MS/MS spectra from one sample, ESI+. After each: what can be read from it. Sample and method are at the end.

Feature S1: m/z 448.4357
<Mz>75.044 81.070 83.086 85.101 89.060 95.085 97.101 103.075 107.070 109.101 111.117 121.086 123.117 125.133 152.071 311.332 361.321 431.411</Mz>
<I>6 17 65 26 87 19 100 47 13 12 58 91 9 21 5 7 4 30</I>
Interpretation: Tentative composition C26H58NO4+. Estimated probability 0.79. Retention 9.4 min.
Peak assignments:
- 75.044 C3H7O2+
- 81.070 C6H9+
- 83.086 C6H11+
- 85.101 C6H13+
- 95.085 C7H11+
- 97.101 C7H13+
- 103.075 C5H11O2+
- 107.070 C4H11O3+
- 109.101 C8H13+
- 111.117 C8H15+
- 123.117 C9H15+
- 125.133 C9H17+

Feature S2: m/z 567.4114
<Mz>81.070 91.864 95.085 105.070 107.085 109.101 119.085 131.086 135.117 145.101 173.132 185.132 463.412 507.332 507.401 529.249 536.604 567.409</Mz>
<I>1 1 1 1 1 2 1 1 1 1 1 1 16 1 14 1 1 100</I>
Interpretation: By mass alone: 109.101 C8H13+, 105.070 C8H9+, 95.085 C7H11+. Candidate ion formulas, none certain: C30H55N4O6+ 0.10. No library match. Retention 9.4 min.

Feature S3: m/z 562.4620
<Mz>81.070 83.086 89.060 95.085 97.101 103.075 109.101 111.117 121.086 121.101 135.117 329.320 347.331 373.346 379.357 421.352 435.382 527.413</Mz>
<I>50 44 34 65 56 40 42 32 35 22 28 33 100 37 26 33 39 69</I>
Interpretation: Candidate ion formulas, none certain: C38H60NO2+ 0.70. Under C38H60NO2+: main product ions: 379.357 C25H47O2+, 373.346 C26H45O+, 347.331 C24H43O+, 329.320 C24H41+, 135.117 C10H15+, 111.117 C8H15+, 109.101 C8H13+, 103.075 C5H11O2+, 97.101 C7H13+, 95.085 C7H11+, 83.086 C6H11+, 81.070 C6H9+. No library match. Retention 9.4 min.

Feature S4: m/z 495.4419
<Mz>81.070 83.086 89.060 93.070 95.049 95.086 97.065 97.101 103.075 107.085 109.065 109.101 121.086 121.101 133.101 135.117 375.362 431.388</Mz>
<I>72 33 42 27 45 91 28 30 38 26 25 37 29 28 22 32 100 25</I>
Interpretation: Tentative composition C31H59O4+. Estimated probability 0.63. Retention 9.5 min.
Peak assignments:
- 81.070 C6H9+
- 83.086 C6H11+
- 93.070 C7H9+
- 95.049 C6H7O+
- 95.086 C7H11+
- 97.065 C6H9O+
- 97.101 C7H13+
- 103.075 C5H11O2+
- 107.085 C8H11+
- 109.065 C7H9O+
- 109.101 C8H13+
- 133.101 C10H13+
- 135.117 C10H15+
- 375.362 C26H47O+
- 431.388 C29H51O2+ (loss of C2H8O2)

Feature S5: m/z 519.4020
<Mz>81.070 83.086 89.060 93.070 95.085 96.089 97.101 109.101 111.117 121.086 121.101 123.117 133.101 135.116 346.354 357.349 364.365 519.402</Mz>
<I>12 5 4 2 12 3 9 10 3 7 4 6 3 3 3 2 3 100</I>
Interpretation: Losses from the precursor: C6H10O5 to 357.349. By mass alone: 135.116 C10H15+, 133.101 C10H13+, 123.117 C9H15+, 111.117 C8H15+, 109.101 C8H13+, 97.101 C7H13+, 95.085 C7H11+, 93.070 C7H9+, 89.060 C4H9O2+, 83.086 C6H11+, 81.070 C6H9+. Commonly read as 89.060 (polyethylene glycol unit), though other structures fit. Formula: undetermined. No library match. Retention 9.5 min.

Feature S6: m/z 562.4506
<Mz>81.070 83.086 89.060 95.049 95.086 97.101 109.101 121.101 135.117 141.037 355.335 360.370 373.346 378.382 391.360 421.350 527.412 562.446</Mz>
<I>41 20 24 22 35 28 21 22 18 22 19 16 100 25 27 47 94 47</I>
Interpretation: Losses from the precursor: H2O + NH3 to 527.412. By mass alone: 135.117 C10H15+, 109.101 C8H13+, 97.101 C7H13+, 95.086 C7H11+, 95.049 C6H7O+, 89.060 C4H9O2+, 83.086 C6H11+, 81.070 C6H9+. Commonly read as 89.060 (polyethylene glycol unit), though other structures fit. Formula: undetermined. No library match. Retention 9.5 min.

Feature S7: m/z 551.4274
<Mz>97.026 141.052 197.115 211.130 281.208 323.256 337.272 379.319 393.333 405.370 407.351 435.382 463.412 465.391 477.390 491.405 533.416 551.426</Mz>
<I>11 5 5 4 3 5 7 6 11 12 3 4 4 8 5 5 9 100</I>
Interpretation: Tentative composition C31H60NaO6+. Estimated probability 0.59. Retention 9.5 min.
Peak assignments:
- 97.026 C3H6NaO2+
- 141.052 C5H10NaO3+
- 197.115 C9H18NaO3+
- 211.130 C10H20NaO3+
- 281.208 C15H30NaO3+
- 323.256 C18H36NaO3+
- 337.272 C19H38NaO3+
- 393.333 C23H46NaO3+
- 405.370 C25H50NaO2+
- 463.412 C28H56NaO3+ (loss of C3H4O3)
- 465.391 C27H54NaO4+ (loss of C4H6O2)
- 477.390 C28H54NaO4+ (loss of C3H6O2)
- 491.405 C29H56NaO4+ (loss of C2H4O2)
- 533.416 C31H58NaO5+ (loss of H2O)
- 551.426 C31H60NaO6+ (precursor)

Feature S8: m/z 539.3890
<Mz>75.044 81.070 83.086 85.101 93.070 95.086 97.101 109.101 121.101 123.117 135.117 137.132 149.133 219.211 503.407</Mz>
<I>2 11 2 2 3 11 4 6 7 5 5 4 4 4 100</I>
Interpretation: By mass alone: 135.117 C10H15+, 123.117 C9H15+, 109.101 C8H13+, 95.086 C7H11+, 81.070 C6H9+. Formula: undetermined. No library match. Retention 9.5 min.

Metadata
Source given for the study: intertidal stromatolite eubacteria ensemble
Instrument: Q Exactive
Preparation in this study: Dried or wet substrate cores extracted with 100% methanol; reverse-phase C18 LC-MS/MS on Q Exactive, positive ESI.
Sample: material: stromatolite substrate core; method: C18 reverse phase, positive ESI, Q Exactive; extract: methanol (100%); time: day 2; core depth: bottom; setting: Lower of pool
Data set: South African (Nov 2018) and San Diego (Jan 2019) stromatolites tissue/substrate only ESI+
